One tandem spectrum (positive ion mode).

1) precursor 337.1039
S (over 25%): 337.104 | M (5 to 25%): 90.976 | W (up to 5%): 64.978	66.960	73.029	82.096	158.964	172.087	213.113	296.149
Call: The ion is C18H18NaO5+. This ion alone may not settle the call. It comes off at 6.7 min.

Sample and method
Organism or sample type: Homo sapiens
MS platform: Q Exactive
Study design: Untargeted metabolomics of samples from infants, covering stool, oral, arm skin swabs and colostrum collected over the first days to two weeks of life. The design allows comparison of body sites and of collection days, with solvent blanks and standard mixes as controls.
Extract: ethanol-water (9:1)
Method: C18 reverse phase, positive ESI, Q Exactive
Run type: standard
Tags: SEED, untargeted metabolomics, fecal
